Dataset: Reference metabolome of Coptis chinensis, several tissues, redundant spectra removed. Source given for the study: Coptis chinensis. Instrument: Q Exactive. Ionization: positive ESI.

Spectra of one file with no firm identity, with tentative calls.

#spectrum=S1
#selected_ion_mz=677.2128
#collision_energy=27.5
338.1021 (100) (C19H16NO5+)
677.2134 (73) (precursor)
306.0758 (49) (C18H12NO4+)
323.0789 (46) (C18H13NO5+•)
322.0712 (38) (C18H12NO5+)
307.0841 (21) (C18H13NO4+•)
249.0785 (13) (C16H11NO2+•)
305.0680 (11) (C18H11NO4+•)
277.0735 (9)
340.1165 (6)
294.0772 (5) (C17H12NO4+)
324.0878 (5) (C18H14NO5+)
174.0553 (5) (C10H8NO2+)
339.1107 (5)
248.0711 (5) (C16H10NO2+)
308.0559 (4)
292.0608 (3)
293.0697 (3)
321.1013 (3)
322.1037 (3)
285.0766 (1)
309.0647 (1)
Result: Tentative composition C38H33N2O10+. Confidence 0.64.

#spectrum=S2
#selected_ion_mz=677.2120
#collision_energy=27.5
338.1017 (100) (C19H16NO5+)
677.2135 (87) (precursor)
306.0762 (58) (C18H12NO4+)
323.0784 (42) (C18H13NO5+•)
322.0710 (41) (C18H12NO5+)
307.0830 (21) (C18H13NO4+•)
277.0734 (13) (C17H11NO3+•)
305.0682 (12) (C18H11NO4+•)
249.0781 (10)
322.1050 (7)
324.0865 (5) (C18H14NO5+)
174.0549 (4)
248.0687 (4)
340.1162 (4)
93.0703 (3)
321.0984 (3)
600.7150 (3)
308.0544 (3)
320.0919 (3)
334.1067 (3)
339.1105 (3)
136.9360 (2)
Result: Tentative composition C38H33N2O10+. Confidence 0.64.

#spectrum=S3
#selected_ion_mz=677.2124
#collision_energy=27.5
677.2127 (100) (precursor)
338.1020 (95) (C19H16NO5+)
306.0757 (51) (C18H12NO4+)
323.0788 (49) (C18H13NO5+•)
322.0709 (39) (C18H12NO5+)
307.0836 (16) (C18H13NO4+•)
249.0781 (13) (C16H11NO2+•)
277.0727 (11) (C17H11NO3+•)
305.0677 (9)
340.1178 (7) (C19H18NO5+)
324.0877 (6) (C18H14NO5+)
174.0556 (5) (C10H8NO2+)
321.1020 (4) (C22H13N2O+)
339.1116 (4)
308.0555 (4)
322.1043 (3)
248.0708 (2)
294.0771 (2)
292.0604 (1)
293.0688 (1)
293.1025 (1)
310.1086 (1)
Result: Tentative composition C38H33N2O10+. Confidence 0.64.

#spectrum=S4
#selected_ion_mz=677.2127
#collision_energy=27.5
338.1020 (100) (C19H16NO5+)
677.2132 (81) (precursor)
306.0760 (51) (C18H12NO4+)
322.0712 (44) (C18H12NO5+)
323.0789 (41) (C18H13NO5+•)
307.0837 (19) (C18H13NO4+•)
249.0783 (12) (C16H11NO2+•)
305.0679 (11) (C18H11NO4+•)
277.0727 (9)
340.1190 (8) (C19H18NO5+)
324.0862 (8) (C18H14NO5+)
294.0769 (4) (C17H12NO4+)
308.0561 (4) (C17H10NO5+)
339.1111 (4)
322.1071 (4)
248.0712 (4)
174.0544 (3)
321.0995 (2)
293.0694 (2)
186.0562 (1)
308.0905 (1)
292.0603 (1)
Result: Tentative composition C38H33N2O10+. Confidence 0.64.

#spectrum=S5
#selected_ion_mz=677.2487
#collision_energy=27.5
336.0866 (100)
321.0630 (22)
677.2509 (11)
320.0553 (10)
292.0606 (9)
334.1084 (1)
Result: Formula candidates: C39H37N2O9+ (100% of fragment height).

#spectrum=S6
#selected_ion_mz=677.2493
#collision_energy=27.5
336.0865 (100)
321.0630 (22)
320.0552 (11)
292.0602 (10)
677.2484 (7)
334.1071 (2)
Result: Formula candidates: C39H37N2O9+ (100% of fragment height).

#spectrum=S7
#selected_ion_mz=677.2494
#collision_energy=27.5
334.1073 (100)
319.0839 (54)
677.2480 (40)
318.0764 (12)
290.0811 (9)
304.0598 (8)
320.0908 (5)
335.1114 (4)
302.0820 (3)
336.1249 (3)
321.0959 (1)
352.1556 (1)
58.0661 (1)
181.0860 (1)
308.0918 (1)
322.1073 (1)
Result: Formula candidates: C39H37N2O9+ (97% of fragment height).

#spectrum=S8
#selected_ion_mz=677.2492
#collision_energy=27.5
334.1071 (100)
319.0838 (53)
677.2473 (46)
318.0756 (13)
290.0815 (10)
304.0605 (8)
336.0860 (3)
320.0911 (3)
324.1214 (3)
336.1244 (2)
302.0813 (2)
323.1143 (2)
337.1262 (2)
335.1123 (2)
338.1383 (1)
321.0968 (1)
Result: Formula candidates: C39H37N2O9+ (97% of fragment height).

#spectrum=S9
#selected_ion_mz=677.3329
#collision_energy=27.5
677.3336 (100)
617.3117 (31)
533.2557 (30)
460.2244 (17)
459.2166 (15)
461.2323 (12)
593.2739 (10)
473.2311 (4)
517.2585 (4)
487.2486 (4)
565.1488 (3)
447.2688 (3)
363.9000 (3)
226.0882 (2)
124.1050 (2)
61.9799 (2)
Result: Precursor loses C2H4O2 to 617.3117. Formula candidates: C39H49O10+ (81% of fragment height).

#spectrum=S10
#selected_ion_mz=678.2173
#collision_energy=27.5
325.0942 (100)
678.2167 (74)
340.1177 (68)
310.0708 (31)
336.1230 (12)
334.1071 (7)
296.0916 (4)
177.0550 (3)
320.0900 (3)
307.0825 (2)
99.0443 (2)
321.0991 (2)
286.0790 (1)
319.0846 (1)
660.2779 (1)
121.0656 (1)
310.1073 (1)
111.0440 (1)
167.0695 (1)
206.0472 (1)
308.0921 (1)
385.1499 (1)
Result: Formula candidates: C27H40N3O15S+ (98% of fragment height); C35H36NO13+ (94% of fragment height).

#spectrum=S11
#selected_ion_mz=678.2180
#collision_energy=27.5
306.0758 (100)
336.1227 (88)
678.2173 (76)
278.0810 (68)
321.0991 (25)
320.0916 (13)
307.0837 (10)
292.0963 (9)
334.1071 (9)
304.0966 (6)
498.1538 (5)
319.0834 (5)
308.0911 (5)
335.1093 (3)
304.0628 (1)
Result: Formula candidates: C35H36NO13+ (97% of fragment height). Under C35H36NO13+: peaks explained: 498.1538 C29H24NO7+, 336.1227 C20H18NO4+, 334.1071 C20H16NO4+, 320.0916 C19H14NO4+, 308.0911 C18H14NO4+, 306.0758 C18H12NO4+, 304.0966 C19H14NO3+, 292.0963 C18H14NO3+, 278.0810 C17H12NO3+.

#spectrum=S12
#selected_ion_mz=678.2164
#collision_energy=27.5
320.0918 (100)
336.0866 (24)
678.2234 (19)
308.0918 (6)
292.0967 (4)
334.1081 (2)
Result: Formula candidates: C28H41NO16P+ (100% of fragment height).

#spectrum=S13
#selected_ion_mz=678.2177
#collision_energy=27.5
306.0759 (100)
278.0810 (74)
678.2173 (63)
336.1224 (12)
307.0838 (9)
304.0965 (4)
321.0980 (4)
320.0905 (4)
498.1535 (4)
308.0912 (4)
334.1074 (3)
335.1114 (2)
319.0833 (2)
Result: Formula candidates: C35H36NO13+ (100% of fragment height). Under C35H36NO13+: main product ions: 336.1224 C20H18NO4+, 321.0980 C16H17O7+, 306.0759 C18H12NO4+, 304.0965 C19H14NO3+, 278.0810 C17H12NO3+.

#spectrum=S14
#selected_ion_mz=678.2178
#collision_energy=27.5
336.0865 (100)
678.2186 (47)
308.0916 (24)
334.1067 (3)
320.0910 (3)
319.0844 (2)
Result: Formula candidates: C35H36NO13+ (100% of fragment height). Under C35H36NO13+: main product ions: 336.0865 C19H14NO5+, 308.0916 C18H14NO4+.

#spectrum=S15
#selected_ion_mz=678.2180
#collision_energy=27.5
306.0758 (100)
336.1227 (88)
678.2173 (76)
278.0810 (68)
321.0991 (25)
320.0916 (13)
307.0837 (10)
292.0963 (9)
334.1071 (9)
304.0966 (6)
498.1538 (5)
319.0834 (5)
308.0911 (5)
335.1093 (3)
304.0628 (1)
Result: Formula candidates: C35H36NO13+ (97% of fragment height). Under C35H36NO13+: fragment formulas: 498.1538 C29H24NO7+, 336.1227 C20H18NO4+, 334.1071 C20H16NO4+, 320.0916 C19H14NO4+, 308.0911 C18H14NO4+, 306.0758 C18H12NO4+, 304.0966 C19H14NO3+, 292.0963 C18H14NO3+, 278.0810 C17H12NO3+.
